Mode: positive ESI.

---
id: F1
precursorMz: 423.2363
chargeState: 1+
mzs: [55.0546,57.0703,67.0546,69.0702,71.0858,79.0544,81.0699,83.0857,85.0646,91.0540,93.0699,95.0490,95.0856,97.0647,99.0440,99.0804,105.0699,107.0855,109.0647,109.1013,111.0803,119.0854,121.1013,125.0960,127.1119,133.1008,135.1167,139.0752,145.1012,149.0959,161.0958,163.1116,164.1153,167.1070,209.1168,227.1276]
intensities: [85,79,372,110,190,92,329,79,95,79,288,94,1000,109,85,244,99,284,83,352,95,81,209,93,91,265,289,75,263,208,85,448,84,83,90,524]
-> Candidate ion formulas, none certain: C23H35O7+ (score 0.77, explains 100%). Top candidate: [M+H]+ of C23H34O7. If C23H35O7+: assigned ions: 227.1276 C12H19O4+, 209.1168 C12H17O3+, 167.1070 C10H15O2+, 163.1116 C11H15O+, 161.0958 C11H13O+, 149.0959 C10H13O+, 145.1012 C11H13+, 139.0752 C8H11O2+, 135.1167 C10H15+, 133.1008 C10H13+, 127.1119 C8H15O+, 125.0960 C8H13O+, 121.1013 C9H13+, 119.0854 C9H11+, 111.0803 C7H11O+, 109.1013 C8H13+, 109.0647 C7H9O+, 107.0855 C8H11+, 105.0699 C8H9+, 99.0804 C6H11O+, 99.0440 C5H7O2+, 97.0647 C6H9O+, 95.0856 C7H11+, 95.0490 C6H7O+, 93.0699 C7H9+, 91.0540 C7H7+, 85.0646 C5H9O+, 83.0857 C6H11+, 81.0699 C6H9+, 79.0544 C6H7+, 71.0858 C5H11+, 69.0702 C5H9+, 67.0546 C5H7+, 57.0703 C4H9+, 55.0546 C4H7+. Retention 6.2 min.

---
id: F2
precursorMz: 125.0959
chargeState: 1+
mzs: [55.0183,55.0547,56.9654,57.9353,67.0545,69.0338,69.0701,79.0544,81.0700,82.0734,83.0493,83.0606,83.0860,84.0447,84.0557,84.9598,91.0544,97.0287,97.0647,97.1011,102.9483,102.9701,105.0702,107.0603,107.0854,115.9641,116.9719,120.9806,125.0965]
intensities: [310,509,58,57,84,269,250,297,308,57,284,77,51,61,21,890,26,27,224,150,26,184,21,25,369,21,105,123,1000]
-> Ion formula probably C8H13O+. May be an in-source fragment. Retention 6.2 min.
Fragment ions: m/z 55.0183 C3H3O+; m/z 55.0547 C4H7+; m/z 67.0545 C5H7+; m/z 69.0338 C4H5O+; m/z 69.0701 C5H9+; m/z 79.0544 C6H7+; m/z 81.0700 C6H9+; m/z 83.0493 C5H7O+; m/z 83.0860 C6H11+; m/z 97.0647 C6H9O+; m/z 97.1011 C7H13+; m/z 107.0854 C8H11+; m/z 125.0965 C8H13O+ precursor

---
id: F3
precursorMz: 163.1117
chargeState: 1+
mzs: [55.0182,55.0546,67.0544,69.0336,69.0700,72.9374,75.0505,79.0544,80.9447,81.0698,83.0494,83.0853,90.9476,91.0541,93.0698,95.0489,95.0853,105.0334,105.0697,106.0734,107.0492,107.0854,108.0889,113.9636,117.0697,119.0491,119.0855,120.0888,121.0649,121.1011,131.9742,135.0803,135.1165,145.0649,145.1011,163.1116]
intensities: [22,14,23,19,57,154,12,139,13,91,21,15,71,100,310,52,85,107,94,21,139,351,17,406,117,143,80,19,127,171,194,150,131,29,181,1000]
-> Composition C11H15O+; not identified further. Retention 6.1 min.
Fragment ions: m/z 55.0182 C3H3O+; m/z 67.0544 C5H7+; m/z 69.0336 C4H5O+; m/z 69.0700 C5H9+; m/z 79.0544 C6H7+; m/z 81.0698 C6H9+; m/z 83.0494 C5H7O+; m/z 91.0541 C7H7+; m/z 93.0698 C7H9+; m/z 95.0489 C6H7O+; m/z 95.0853 C7H11+; m/z 105.0334 C7H5O+; m/z 105.0697 C8H9+; m/z 107.0492 C7H7O+; m/z 107.0854 C8H11+; m/z 117.0697 C9H9+; m/z 119.0491 C8H7O+; m/z 119.0855 C9H11+; m/z 121.0649 C8H9O+; m/z 121.1011 C9H13+; m/z 135.0803 C9H11O+; m/z 135.1165 C10H15+; m/z 145.1011 C11H13+; m/z 163.1116 C11H15O+ precursor

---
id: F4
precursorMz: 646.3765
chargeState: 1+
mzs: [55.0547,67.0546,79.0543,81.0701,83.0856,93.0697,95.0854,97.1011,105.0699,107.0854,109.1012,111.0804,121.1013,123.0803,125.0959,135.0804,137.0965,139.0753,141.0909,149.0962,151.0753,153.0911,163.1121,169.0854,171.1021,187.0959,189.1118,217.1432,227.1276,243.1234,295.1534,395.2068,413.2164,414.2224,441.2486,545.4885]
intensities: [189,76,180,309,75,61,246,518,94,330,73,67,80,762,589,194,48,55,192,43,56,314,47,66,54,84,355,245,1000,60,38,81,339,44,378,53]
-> C32H56NO12+; most likely C32H52O12 as [M+NH4]+. No structure assigned. Retention 6.3 min.
Fragment ions: m/z 55.0547 C4H7+; m/z 67.0546 C5H7+; m/z 79.0543 C6H7+; m/z 81.0701 C6H9+; m/z 83.0856 C6H11+; m/z 93.0697 C7H9+; m/z 95.0854 C7H11+; m/z 97.1011 C7H13+; m/z 105.0699 C8H9+; m/z 107.0854 C8H11+; m/z 109.1012 C8H13+; m/z 111.0804 C7H11O+; m/z 121.1013 C9H13+; m/z 123.0803 C8H11O+; m/z 125.0959 C8H13O+; m/z 135.0804 C9H11O+; m/z 137.0965 C9H13O+; m/z 139.0753 C8H11O2+; m/z 141.0909 C8H13O2+; m/z 149.0962 C10H13O+; m/z 151.0753 C9H11O2+; m/z 153.0911 C9H13O2+; m/z 163.1121 C11H15O+; m/z 169.0854 C9H13O3+; m/z 171.1021 C9H15O3+; m/z 187.0959 C9H15O4+; m/z 189.1118 C9H17O4+; m/z 217.1432 C11H21O4+; m/z 227.1276 C12H19O4+; m/z 243.1234 C12H19O5+; m/z 395.2068 C21H31O7+; m/z 413.2164 C21H33O8+; m/z 441.2486 C23H37O8+

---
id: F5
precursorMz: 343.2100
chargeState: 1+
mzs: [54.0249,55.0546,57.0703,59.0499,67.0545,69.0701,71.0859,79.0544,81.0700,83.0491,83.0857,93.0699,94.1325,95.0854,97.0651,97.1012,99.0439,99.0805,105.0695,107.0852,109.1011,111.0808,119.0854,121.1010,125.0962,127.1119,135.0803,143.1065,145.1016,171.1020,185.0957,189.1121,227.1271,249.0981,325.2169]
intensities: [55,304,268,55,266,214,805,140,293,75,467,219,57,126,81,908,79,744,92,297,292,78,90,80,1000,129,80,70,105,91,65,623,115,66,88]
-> Ion formula probably C18H31O6+. Another ion of the same compound would help confirm this. Retention 6.3 min.
Fragment ions: m/z 55.0546 C4H7+; m/z 57.0703 C4H9+; m/z 59.0499 C3H7O+; m/z 67.0545 C5H7+; m/z 69.0701 C5H9+; m/z 71.0859 C5H11+; m/z 79.0544 C6H7+; m/z 81.0700 C6H9+; m/z 83.0491 C5H7O+; m/z 83.0857 C6H11+; m/z 93.0699 C7H9+; m/z 95.0854 C7H11+; m/z 97.0651 C6H9O+; m/z 97.1012 C7H13+; m/z 99.0439 C5H7O2+; m/z 99.0805 C6H11O+; m/z 105.0695 C8H9+; m/z 107.0852 C8H11+; m/z 109.1011 C8H13+; m/z 111.0808 C7H11O+; m/z 119.0854 C9H11+; m/z 121.1010 C9H13+; m/z 125.0962 C8H13O+; m/z 127.1119 C8H15O+; m/z 135.0803 C9H11O+; m/z 143.1065 C8H15O2+; m/z 145.1016 C11H13+; m/z 171.1020 C9H15O3+; m/z 185.0957 C13H13O+; m/z 189.1121 C9H17O4+; m/z 227.1271 C12H19O4+

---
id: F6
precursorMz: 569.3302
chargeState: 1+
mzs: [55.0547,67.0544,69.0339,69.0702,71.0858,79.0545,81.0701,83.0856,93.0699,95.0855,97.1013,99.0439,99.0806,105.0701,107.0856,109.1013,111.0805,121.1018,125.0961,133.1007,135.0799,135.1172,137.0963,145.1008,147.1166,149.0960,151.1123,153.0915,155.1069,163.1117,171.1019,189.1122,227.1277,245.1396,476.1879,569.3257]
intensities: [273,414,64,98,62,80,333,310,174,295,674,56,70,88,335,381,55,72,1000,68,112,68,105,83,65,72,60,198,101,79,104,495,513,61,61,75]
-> Candidate ion formulas, none certain: C30H49O10+ (score 0.73, explains 100%). If C30H49O10+: assigned ions: 227.1277 C12H19O4+, 189.1122 C9H17O4+, 171.1019 C9H15O3+, 163.1117 C11H15O+, 155.1069 C9H15O2+, 153.0915 C9H13O2+, 151.1123 C10H15O+, 149.0960 C10H13O+, 147.1166 C11H15+, 145.1008 C11H13+, 137.0963 C9H13O+, 135.1172 C10H15+, 135.0799 C9H11O+, 133.1007 C10H13+, 125.0961 C8H13O+, 121.1018 C9H13+, 111.0805 C7H11O+, 109.1013 C8H13+, 107.0856 C8H11+, 105.0701 C8H9+, 99.0806 C6H11O+, 99.0439 C5H7O2+, 97.1013 C7H13+, 95.0855 C7H11+, 93.0699 C7H9+, 83.0856 C6H11+, 81.0701 C6H9+, 79.0545 C6H7+, 71.0858 C5H11+, 69.0702 C5H9+, 69.0339 C4H5O+, 67.0544 C5H7+, 55.0547 C4H7+. Retention 6.2 min.

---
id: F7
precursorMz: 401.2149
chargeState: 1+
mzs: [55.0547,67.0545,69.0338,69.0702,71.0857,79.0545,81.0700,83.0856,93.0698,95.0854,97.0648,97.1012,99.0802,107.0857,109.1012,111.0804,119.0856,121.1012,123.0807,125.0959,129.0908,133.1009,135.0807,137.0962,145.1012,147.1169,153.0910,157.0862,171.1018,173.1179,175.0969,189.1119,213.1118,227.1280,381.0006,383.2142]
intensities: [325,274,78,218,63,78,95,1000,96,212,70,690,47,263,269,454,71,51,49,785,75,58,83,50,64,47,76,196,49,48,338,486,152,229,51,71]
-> Ion formula probably C20H33O8+. Retention 6.3 min.
Fragment ions: m/z 55.0547 C4H7+; m/z 67.0545 C5H7+; m/z 69.0338 C4H5O+; m/z 69.0702 C5H9+; m/z 71.0857 C5H11+; m/z 79.0545 C6H7+; m/z 81.0700 C6H9+; m/z 83.0856 C6H11+; m/z 93.0698 C7H9+; m/z 95.0854 C7H11+; m/z 97.0648 C6H9O+; m/z 97.1012 C7H13+; m/z 99.0802 C6H11O+; m/z 107.0857 C8H11+; m/z 109.1012 C8H13+; m/z 111.0804 C7H11O+; m/z 119.0856 C9H11+; m/z 121.1012 C9H13+; m/z 123.0807 C8H11O+; m/z 125.0959 C8H13O+; m/z 129.0908 C7H13O2+; m/z 133.1009 C10H13+; m/z 135.0807 C9H11O+; m/z 137.0962 C9H13O+; m/z 145.1012 C11H13+; m/z 147.1169 C11H15+; m/z 153.0910 C9H13O2+; m/z 157.0862 C8H13O3+; m/z 171.1018 C9H15O3+; m/z 173.1179 C9H17O3+; m/z 175.0969 C8H15O4+; m/z 189.1119 C9H17O4+; m/z 213.1118 C11H17O4+; m/z 227.1280 C12H19O4+

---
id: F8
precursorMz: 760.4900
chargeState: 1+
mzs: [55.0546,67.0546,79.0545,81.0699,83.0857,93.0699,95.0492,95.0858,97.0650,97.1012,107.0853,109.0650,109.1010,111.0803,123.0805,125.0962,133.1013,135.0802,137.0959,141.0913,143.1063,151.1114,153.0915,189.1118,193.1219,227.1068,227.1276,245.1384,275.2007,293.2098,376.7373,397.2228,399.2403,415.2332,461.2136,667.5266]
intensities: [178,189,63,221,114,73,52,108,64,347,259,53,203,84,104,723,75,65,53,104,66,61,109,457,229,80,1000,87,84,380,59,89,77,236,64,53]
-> Low-mass fragments fit 153.0915 C9H13O2+, 151.1114 C10H15O+, 143.1063 C8H15O2+, 141.0913 C8H13O2+, 137.0959 C9H13O+, 135.0802 C9H11O+, 133.1013 C10H13+, 125.0962 C8H13O+, 123.0805 C8H11O+, 111.0803 C7H11O+, 109.1010 C8H13+, 109.0650 C7H9O+, 107.0853 C8H11+, 97.1012 C7H13+, 97.0650 C6H9O+, 95.0858 C7H11+, 95.0492 C6H7O+, 93.0699 C7H9+, 83.0857 C6H11+, 81.0699 C6H9+, 79.0545 C6H7+, 67.0546 C5H7+, 55.0546 C4H7+. Retention 6.2 min.

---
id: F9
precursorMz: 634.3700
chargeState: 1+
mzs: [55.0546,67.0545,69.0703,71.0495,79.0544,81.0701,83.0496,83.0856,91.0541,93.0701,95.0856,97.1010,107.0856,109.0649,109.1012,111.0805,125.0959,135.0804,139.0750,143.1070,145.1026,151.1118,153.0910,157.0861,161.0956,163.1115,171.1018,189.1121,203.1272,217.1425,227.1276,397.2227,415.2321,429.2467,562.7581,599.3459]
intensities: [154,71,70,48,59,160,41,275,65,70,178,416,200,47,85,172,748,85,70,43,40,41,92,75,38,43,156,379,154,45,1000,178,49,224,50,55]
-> Low-mass fragments fit 171.1018 C9H15O3+, 157.0861 C8H13O3+, 153.0910 C9H13O2+, 135.0804 C9H11O+, 125.0959 C8H13O+, 111.0805 C7H11O+, 109.1012 C8H13+, 107.0856 C8H11+, 97.1010 C7H13+, 95.0856 C7H11+, 93.0701 C7H9+, 91.0541 C7H7+, 83.0856 C6H11+, 81.0701 C6H9+, 79.0544 C6H7+, 69.0703 C5H9+, 67.0545 C5H7+, 55.0546 C4H7+. Candidate ion formulas, none certain: C31H57NO10P+ (score 0.41, explains 100%). Retention 6.2 min.

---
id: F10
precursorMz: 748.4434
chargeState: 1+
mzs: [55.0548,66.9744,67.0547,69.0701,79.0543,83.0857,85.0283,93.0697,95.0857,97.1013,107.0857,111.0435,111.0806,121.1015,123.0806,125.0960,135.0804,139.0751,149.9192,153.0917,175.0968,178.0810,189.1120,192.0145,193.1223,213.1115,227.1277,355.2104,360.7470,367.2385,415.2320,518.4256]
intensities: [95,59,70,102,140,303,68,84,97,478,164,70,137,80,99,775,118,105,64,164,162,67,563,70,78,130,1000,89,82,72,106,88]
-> Low-mass fragments fit 135.0804 C9H11O+, 125.0960 C8H13O+, 123.0806 C8H11O+, 121.1015 C9H13+, 111.0806 C7H11O+, 107.0857 C8H11+, 97.1013 C7H13+, 95.0857 C7H11+, 93.0697 C7H9+, 85.0283 C4H5O2+, 83.0857 C6H11+, 79.0543 C6H7+, 69.0701 C5H9+, 67.0547 C5H7+, 55.0548 C4H7+. Retention 6.3 min.

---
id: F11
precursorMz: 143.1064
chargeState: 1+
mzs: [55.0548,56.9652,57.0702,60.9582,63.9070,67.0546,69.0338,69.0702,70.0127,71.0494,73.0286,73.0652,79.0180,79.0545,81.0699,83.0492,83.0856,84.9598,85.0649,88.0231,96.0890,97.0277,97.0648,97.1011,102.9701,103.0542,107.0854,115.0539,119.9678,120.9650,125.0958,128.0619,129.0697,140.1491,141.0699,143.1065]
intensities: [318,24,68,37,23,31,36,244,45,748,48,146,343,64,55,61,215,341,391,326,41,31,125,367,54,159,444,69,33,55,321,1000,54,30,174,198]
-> Composition C8H15O2+; not identified further. Retention 6.3 min.
Fragment ions: m/z 55.0548 C4H7+; m/z 57.0702 C4H9+; m/z 69.0702 C5H9+; m/z 71.0494 C4H7O+; m/z 73.0286 C3H5O2+; m/z 73.0652 C4H9O+; m/z 79.0545 C6H7+; m/z 81.0699 C6H9+; m/z 83.0492 C5H7O+; m/z 83.0856 C6H11+; m/z 85.0649 C5H9O+; m/z 97.0648 C6H9O+; m/z 97.1011 C7H13+; m/z 107.0854 C8H11+; m/z 125.0958 C8H13O+; m/z 143.1065 C8H15O2+ precursor

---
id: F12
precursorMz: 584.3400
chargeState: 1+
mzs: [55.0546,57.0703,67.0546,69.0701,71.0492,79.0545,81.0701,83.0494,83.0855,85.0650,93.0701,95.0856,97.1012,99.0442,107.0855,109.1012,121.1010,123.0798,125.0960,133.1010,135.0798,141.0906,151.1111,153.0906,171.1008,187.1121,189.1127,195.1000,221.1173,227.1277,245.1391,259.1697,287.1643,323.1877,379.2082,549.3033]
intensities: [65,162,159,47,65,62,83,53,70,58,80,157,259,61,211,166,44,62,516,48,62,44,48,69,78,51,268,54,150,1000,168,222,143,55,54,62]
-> C30H50NO10+; most likely C30H46O10 as [M+NH4]+. No structure assigned. This scan alone may not settle the call. Retention 6.2 min.
Fragment ions: m/z 55.0546 C4H7+; m/z 57.0703 C4H9+; m/z 67.0546 C5H7+; m/z 69.0701 C5H9+; m/z 71.0492 C4H7O+; m/z 79.0545 C6H7+; m/z 81.0701 C6H9+; m/z 83.0494 C5H7O+; m/z 83.0855 C6H11+; m/z 85.0650 C5H9O+; m/z 93.0701 C7H9+; m/z 95.0856 C7H11+; m/z 97.1012 C7H13+; m/z 99.0442 C5H7O2+; m/z 107.0855 C8H11+; m/z 109.1012 C8H13+; m/z 121.1010 C9H13+; m/z 123.0798 C8H11O+; m/z 125.0960 C8H13O+; m/z 133.1010 C10H13+; m/z 135.0798 C9H11O+; m/z 141.0906 C8H13O2+; m/z 151.1111 C10H15O+; m/z 153.0906 C9H13O2+; m/z 171.1008 C9H15O3+; m/z 187.1121 C13H15O+; m/z 189.1127 C9H17O4+; m/z 221.1173 C13H17O3+; m/z 227.1277 C12H19O4+; m/z 245.1391 C12H21O5+; m/z 259.1697 C17H23O2+; m/z 287.1643 C18H23O3+

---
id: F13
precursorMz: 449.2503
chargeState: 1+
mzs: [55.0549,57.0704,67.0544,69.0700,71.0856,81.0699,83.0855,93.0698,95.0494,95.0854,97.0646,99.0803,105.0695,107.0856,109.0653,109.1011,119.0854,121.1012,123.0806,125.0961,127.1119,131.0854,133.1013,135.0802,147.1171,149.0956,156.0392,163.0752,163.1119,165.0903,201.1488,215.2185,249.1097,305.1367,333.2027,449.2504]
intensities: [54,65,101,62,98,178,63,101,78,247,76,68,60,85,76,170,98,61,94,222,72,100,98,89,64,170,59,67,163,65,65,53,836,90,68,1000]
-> Ion formula probably C23H38NaO7+. This scan alone may not settle the call. Retention 6.3 min.
Fragment ions: m/z 55.0549 C4H7+; m/z 57.0704 C4H9+; m/z 67.0544 C5H7+; m/z 69.0700 C5H9+; m/z 71.0856 C5H11+; m/z 81.0699 C6H9+; m/z 83.0855 C6H11+; m/z 93.0698 C7H9+; m/z 95.0494 C6H7O+; m/z 95.0854 C7H11+; m/z 97.0646 C6H9O+; m/z 99.0803 C6H11O+; m/z 105.0695 C8H9+; m/z 107.0856 C8H11+; m/z 109.0653 C7H9O+; m/z 109.1011 C8H13+; m/z 119.0854 C9H11+; m/z 121.1012 C9H13+; m/z 123.0806 C8H11O+; m/z 125.0961 C8H13O+; m/z 127.1119 C8H15O+; m/z 131.0854 C10H11+; m/z 133.1013 C10H13+; m/z 135.0802 C9H11O+; m/z 147.1171 C11H15+; m/z 149.0956 C10H13O+; m/z 163.0752 C10H11O2+; m/z 163.1119 C11H15O+; m/z 165.0903 C10H13O2+; m/z 201.1488 C11H21O3+; m/z 249.1097 C12H18NaO4+; m/z 305.1367 C15H22NaO5+; m/z 333.2027 C18H30NaO4+; m/z 449.2504 C23H38NaO7+ precursor

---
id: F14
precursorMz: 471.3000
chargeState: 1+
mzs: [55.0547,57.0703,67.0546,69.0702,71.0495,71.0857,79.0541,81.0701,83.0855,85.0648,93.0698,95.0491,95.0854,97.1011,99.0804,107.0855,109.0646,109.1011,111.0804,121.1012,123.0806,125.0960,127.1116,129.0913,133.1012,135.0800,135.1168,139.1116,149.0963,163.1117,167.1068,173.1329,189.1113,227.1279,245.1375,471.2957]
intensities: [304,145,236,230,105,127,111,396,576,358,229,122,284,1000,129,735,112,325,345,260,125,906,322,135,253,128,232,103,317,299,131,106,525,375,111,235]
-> Low-mass fragments fit 173.1329 C13H17+, 167.1068 C10H15O2+, 163.1117 C11H15O+, 149.0963 C10H13O+, 139.1116 C9H15O+, 135.1168 C10H15+, 135.0800 C9H11O+, 133.1012 C10H13+, 129.0913 C7H13O2+, 127.1116 C8H15O+, 125.0960 C8H13O+, 123.0806 C8H11O+, 121.1012 C9H13+, 111.0804 C7H11O+, 109.1011 C8H13+, 109.0646 C7H9O+, 107.0855 C8H11+, 99.0804 C6H11O+, 97.1011 C7H13+, 95.0854 C7H11+, 95.0491 C6H7O+, 93.0698 C7H9+, 85.0648 C5H9O+, 83.0855 C6H11+, 81.0701 C6H9+, 79.0541 C6H7+, 71.0857 C5H11+, 71.0495 C4H7O+, 69.0702 C5H9+, 67.0546 C5H7+, 57.0703 C4H9+, 55.0547 C4H7+. Candidate ion formulas, none certain: C31H39N2O2+ (score 0.49, explains 89%). Retention 6.1 min.

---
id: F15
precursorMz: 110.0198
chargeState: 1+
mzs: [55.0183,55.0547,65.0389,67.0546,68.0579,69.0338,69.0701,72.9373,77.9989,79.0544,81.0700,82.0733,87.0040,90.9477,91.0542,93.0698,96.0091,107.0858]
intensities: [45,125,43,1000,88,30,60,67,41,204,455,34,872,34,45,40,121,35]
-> No annotation. Retention 6.3 min.

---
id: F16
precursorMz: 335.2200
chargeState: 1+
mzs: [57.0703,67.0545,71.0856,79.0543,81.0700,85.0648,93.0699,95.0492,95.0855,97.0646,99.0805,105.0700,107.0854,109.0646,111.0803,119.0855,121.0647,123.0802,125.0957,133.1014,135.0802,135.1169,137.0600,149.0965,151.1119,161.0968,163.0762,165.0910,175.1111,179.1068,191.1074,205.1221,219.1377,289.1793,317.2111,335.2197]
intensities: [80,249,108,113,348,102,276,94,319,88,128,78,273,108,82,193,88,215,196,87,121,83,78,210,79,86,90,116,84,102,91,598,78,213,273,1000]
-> Composition C20H31O4+; not identified further. This scan alone may not settle the call. Retention 6.2 min.
Fragment ions: m/z 57.0703 C4H9+; m/z 67.0545 C5H7+; m/z 71.0856 C5H11+; m/z 79.0543 C6H7+; m/z 81.0700 C6H9+; m/z 85.0648 C5H9O+; m/z 93.0699 C7H9+; m/z 95.0492 C6H7O+; m/z 95.0855 C7H11+; m/z 97.0646 C6H9O+; m/z 99.0805 C6H11O+; m/z 105.0700 C8H9+; m/z 107.0854 C8H11+; m/z 109.0646 C7H9O+; m/z 111.0803 C7H11O+; m/z 119.0855 C9H11+; m/z 121.0647 C8H9O+; m/z 123.0802 C8H11O+; m/z 125.0957 C8H13O+; m/z 133.1014 C10H13+; m/z 135.0802 C9H11O+; m/z 135.1169 C10H15+; m/z 137.0600 C8H9O2+; m/z 149.0965 C10H13O+; m/z 151.1119 C10H15O+; m/z 161.0968 C11H13O+; m/z 163.0762 C10H11O2+; m/z 165.0910 C10H13O2+; m/z 175.1111 C12H15O+; m/z 179.1068 C11H15O2+; m/z 191.1074 C12H15O2+; m/z 205.1221 C13H17O2+; m/z 219.1377 C14H19O2+; m/z 289.1793 C18H25O3+; m/z 317.2111 C20H29O3+; m/z 335.2197 C20H31O4+ precursor

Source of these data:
Organism or sample type: Homo sapiens
Instrument: Q Exactive
Treatment: sleep restriction/sleep loss
Extract: ethanol-water (9:1)
Time: visit 2
Method: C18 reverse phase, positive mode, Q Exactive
Material: stool
Project: ONR Primary - Stool
